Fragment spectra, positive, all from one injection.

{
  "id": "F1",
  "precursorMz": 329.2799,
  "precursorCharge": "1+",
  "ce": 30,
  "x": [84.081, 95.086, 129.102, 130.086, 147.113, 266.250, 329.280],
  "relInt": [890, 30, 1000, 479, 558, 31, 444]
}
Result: [M+H]+ of C18H36N2O3; a weak lead is Lauroyl Lysine, CCCCCCCCCCCC(=O)NCCCCC(N)C(=O)O or something close to it. Class: Carboxylic acids and derivatives. It comes off at 4.5 min.
Peak formulas, by exact mass: 329.280 precursor | 147.113 C6H15N2O2+ loss of C12H22O | 130.086 C6H12NO2+ loss of C12H25NO | 129.102 C6H13N2O+ | 84.081 C5H10N+
Ranked candidates for C18H36N2O3 [M+H]+: Lauroyl Lysine, CCCCCCCCCCCC(=O)NCCCCC(N)C(=O)O 0.62 | Lys-C12:0, CCCCCCCCCCCC(=O)NC(CCCCN)C(=O)O 0.10 | something else 0.28

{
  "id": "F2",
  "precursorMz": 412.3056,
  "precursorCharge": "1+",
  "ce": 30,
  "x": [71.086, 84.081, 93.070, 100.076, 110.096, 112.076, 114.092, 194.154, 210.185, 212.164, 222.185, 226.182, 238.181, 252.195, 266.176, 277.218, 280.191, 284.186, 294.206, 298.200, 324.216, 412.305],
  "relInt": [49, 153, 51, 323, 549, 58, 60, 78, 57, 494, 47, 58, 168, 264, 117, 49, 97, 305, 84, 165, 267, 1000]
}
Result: Tentative composition C23H42NO5+. It comes off at 4.7 min.
Peak formulas, by exact mass: 412.305 precursor | 298.200 C16H28NO4+ loss of C7H14O | 294.206 C17H28NO3+ loss of C6H14O2 | 284.186 C15H26NO4+ loss of C8H16O | 280.191 C16H26NO3+ loss of C7H16O2 | 266.176 C15H24NO3+ loss of C8H18O2 | 238.181 C14H24NO2+ loss of C9H18O3 | 222.185 C14H24NO+ loss of C9H18O4 | 212.164 C12H22NO2+ | 210.185 C13H24NO+ | 194.154 C12H20NO+ | 114.092 C6H12NO+ | 112.076 C6H10NO+ | 110.096 C7H12N+ | 100.076 C5H10NO+ | 93.070 C7H9+ | 84.081 C5H10N+ | 71.086 C5H11+

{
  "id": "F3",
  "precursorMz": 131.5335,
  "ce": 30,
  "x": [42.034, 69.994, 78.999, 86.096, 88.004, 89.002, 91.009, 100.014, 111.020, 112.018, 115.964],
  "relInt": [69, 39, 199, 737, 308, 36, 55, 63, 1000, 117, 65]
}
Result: Unknown. The spectrum may be mixed. It comes off at 4.6 min.

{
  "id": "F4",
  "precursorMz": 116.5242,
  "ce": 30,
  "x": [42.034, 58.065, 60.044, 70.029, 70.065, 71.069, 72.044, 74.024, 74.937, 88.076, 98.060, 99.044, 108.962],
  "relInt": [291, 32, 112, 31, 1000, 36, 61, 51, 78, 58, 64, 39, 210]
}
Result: No annotation. The spectrum may be mixed. It comes off at 4.6 min.

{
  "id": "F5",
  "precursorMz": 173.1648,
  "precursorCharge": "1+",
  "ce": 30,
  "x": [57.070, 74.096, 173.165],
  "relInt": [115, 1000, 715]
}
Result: Ion C9H21N2O+, likely [M+H]+ of C9H20N2O; structure open. It comes off at 4.5 min.
Peak formulas, by exact mass: 173.165 precursor | 74.096 C4H12N+ loss of C5H9NO | 57.070 C4H9+ loss of C5H12N2O
Ranked candidates for C9H20N2O [M+H]+: N,N'-Dibutylurea, CCCCNC(=O)NCCCC 0.16 | something else 0.84

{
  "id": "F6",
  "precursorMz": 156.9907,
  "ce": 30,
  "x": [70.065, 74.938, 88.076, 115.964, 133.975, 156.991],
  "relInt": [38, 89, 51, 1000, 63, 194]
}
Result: Likely inorganic or metal-containing ion. It comes off at 4.6 min.

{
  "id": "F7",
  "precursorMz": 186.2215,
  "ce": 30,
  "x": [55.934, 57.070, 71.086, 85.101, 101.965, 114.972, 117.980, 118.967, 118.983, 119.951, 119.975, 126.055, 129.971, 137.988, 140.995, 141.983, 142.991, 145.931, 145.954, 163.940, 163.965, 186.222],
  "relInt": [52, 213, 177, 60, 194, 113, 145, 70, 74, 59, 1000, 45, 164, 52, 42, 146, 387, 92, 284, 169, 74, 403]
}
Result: The ion is C12H28N+. Much of the strong signal is not assigned to this ion. The spectrum may be mixed. It comes off at 4.7 min.

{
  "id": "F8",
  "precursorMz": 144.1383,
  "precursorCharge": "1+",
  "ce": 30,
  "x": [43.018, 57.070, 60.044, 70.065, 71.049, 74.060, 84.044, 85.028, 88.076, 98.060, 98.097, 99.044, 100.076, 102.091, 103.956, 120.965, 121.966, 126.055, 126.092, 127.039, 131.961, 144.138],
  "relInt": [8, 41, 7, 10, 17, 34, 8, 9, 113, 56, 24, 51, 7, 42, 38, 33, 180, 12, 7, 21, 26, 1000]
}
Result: Ion C8H18NO+, likely [M+H]+ of C8H17NO; structure open. The spectrum may be mixed. It comes off at 4.5 min.

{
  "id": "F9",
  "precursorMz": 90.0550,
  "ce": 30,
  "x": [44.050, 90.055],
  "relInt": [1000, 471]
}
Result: Ion C3H8NO2+, likely [M+H]+ of C3H7NO2; structure open. This scan alone may not settle the call. The spectrum may be mixed. It comes off at 4.7 min.
Peak formulas, by exact mass: 90.055 precursor | 44.050 C2H6N+ loss of CH2O2
Ranked candidates for C3H7NO2 [M+H]+: Sarcosine, CNCC(=O)O 0.31 | something else 0.69

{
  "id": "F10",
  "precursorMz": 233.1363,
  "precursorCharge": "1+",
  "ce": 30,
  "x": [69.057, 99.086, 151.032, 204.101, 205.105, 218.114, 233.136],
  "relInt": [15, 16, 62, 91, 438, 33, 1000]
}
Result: The ion is C14H18NO2+. What was isolated is the M+1 isotope of that ion. It comes off at 4.7 min.

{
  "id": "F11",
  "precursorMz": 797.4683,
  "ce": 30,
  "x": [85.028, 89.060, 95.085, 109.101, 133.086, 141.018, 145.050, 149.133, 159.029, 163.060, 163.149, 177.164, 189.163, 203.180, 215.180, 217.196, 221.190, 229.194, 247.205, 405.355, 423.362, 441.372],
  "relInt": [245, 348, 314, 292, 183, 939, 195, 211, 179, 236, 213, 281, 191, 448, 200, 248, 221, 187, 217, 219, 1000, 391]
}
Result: [M+H]+ of C42H68O14; a weak lead is Soyasaponin III, CC1(C)CC(O)C2(C)CCC3(C)C(=CCC4C5(C)CCC(OC6OC(C(=O)O)C(O)C(O)C6OC6OC(CO)C(O)C(O)C6O)C(C)(CO)C5CCC43C)C2C1 or something close to it. It comes off at 4.7 min.
Peak formulas, by exact mass: 441.372 C30H49O2+ | 423.362 C30H47O+ | 247.205 C17H27O+ | 229.194 C17H25+ | 221.190 C15H25O+ | 217.196 C16H25+ | 215.180 C16H23+ | 203.180 C15H23+ | 189.163 C14H21+ | 177.164 C13H21+ | 163.149 C12H19+ | 163.060 C6H11O5+ | 159.029 C6H7O5+ | 149.133 C11H17+ | 145.050 C6H9O4+ | 141.018 C6H5O4+ | 133.086 C6H13O3+ | 109.101 C8H13+ | 95.085 C7H11+ | 89.060 C4H9O2+ | 85.028 C4H5O2+
Ranked candidates for C42H68O14 [M+H]+: Soyasaponin III, CC1(C)CC(O)C2(C)CCC3(C)C(=CCC4C5(C)CCC(OC6OC(C(=O)O)C(O)C(O)C6OC6OC(CO)C(O)C(O)C6O)C(C)(CO)C5CCC43C)C2C1 0.29 | something else 0.71

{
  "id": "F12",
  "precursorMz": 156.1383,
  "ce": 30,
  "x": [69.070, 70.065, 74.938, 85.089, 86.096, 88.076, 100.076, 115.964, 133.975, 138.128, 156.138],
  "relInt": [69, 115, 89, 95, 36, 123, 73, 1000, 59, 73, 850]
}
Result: Ion C9H18NO+, likely [M+H]+ of C9H17NO; structure open. It comes off at 4.6 min.

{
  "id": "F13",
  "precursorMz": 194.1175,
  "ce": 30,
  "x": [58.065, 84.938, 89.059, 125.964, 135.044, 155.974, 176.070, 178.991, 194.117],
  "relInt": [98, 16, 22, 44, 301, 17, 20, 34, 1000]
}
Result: Mass differences fit C3H9N to 135.044. Fragments with one fitting formula: 89.059 C4H9O2+, 58.065 C3H8N+. It comes off at 4.5 min.

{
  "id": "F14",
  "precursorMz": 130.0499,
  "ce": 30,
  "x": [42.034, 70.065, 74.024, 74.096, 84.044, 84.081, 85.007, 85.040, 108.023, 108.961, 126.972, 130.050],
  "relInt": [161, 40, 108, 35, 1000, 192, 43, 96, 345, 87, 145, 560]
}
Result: Tentatively Pyroglutamic acid, O=C1CCC(C(=O)O)N1 (C5H7NO3, [M+H]+). The spectrum may be mixed. It comes off at 4.5 min.
Peak formulas, by exact mass: 130.050 precursor | 84.044 C4H6NO+ loss of CH2O2 | 74.024 C2H4NO2+ loss of C3H4O | 42.034 C2H4N+ loss of C3H4O3
Ranked candidates for C5H7NO3 [M+H]+: Pyroglutamic acid, O=C1CCC(C(=O)O)N1 0.59 | something else 0.41

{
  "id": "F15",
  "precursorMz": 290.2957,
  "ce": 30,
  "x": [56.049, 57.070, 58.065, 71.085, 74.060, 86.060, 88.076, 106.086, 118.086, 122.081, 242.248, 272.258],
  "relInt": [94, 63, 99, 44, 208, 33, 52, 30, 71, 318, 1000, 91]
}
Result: Fragments with one fitting formula: 88.076 C4H10NO+, 74.060 C3H8NO+, 58.065 C3H8N+, 57.070 C4H9+, 56.049 C3H6N+. The spectrum may be mixed. It comes off at 4.7 min.

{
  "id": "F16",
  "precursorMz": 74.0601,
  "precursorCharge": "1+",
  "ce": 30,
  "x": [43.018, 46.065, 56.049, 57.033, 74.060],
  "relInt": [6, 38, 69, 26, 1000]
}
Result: Ion C3H8NO+, likely [M+H]+ of C3H7NO; structure open. It comes off at 4.6 min.
Peak formulas, by exact mass: 74.060 precursor | 57.033 C3H5O+ loss of NH3 | 56.049 C3H6N+ loss of H2O | 46.065 C2H8N+ loss of CO | 43.018 C2H3O+ loss of CH5N
Ranked candidates for C3H7NO [M+H]+: Aminoacetone, CC(=O)CN 0.24 | Propanamide, CCC(N)=O 0.09 | 2-aminoprop-2-en-1-ol, C=C(N)CO 0.03 | something else 0.64

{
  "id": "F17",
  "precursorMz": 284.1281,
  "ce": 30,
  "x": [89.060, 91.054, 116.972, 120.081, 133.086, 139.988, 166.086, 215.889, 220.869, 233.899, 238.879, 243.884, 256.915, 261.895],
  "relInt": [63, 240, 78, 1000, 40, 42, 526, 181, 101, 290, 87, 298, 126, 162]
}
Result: Tentatively O=C(Cc1ccccc1)NC(Cc1ccccc1)C(=O)O (C17H17NO3, [M+H]+). The spectrum may be mixed. It comes off at 4.6 min.
Peak formulas, by exact mass: 166.086 C9H12NO2+ loss of C8H6O | 120.081 C8H10N+ loss of C9H8O3 | 91.054 C7H7+ loss of C10H11NO3
Ranked candidates for C17H17NO3 [M+H]+: O=C(Cc1ccccc1)NC(Cc1ccccc1)C(=O)O 0.67 | something else 0.33

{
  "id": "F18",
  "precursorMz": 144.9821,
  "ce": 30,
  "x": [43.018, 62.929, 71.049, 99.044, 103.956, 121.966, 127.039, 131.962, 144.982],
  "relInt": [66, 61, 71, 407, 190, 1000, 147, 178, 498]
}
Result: Likely inorganic or metal-containing ion. It comes off at 4.5 min.

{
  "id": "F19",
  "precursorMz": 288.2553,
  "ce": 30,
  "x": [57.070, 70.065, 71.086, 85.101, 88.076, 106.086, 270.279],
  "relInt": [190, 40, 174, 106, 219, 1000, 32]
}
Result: Fragments with one fitting formula: 106.086 C4H12NO2+, 88.076 C4H10NO+, 85.101 C6H13+, 71.086 C5H11+, 57.070 C4H9+. The spectrum may be mixed. It comes off at 4.7 min.

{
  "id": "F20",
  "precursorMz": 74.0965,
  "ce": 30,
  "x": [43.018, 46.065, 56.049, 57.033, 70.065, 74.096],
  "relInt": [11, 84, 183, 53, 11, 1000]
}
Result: The ion is C4H12N+. Possibly formed in the source. The spectrum may be mixed. It comes off at 4.6 min.

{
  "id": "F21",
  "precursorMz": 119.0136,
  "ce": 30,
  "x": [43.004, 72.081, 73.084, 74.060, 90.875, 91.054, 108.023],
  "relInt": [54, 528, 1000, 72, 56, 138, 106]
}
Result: No confident match or formula. The spectrum may be mixed. It comes off at 4.5 min.

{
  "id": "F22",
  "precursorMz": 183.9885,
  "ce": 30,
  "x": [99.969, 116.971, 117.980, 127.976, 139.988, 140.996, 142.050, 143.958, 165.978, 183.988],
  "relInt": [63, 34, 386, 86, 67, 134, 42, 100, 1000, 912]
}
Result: Likely inorganic or metal-containing ion. It comes off at 4.5 min.

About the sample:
Source: Lacticaseibacillus casei
Mass spectrometer: Thermo Orbitrap Exploris 120
Medium: MRS
Material: bacterial cells
Treatment: hydrogen peroxide oxidative stress
Method: positive ion mode, reversed phase
Time: 2 hours
Dose: 1.5 mM
Genotype: evolved strain
Project: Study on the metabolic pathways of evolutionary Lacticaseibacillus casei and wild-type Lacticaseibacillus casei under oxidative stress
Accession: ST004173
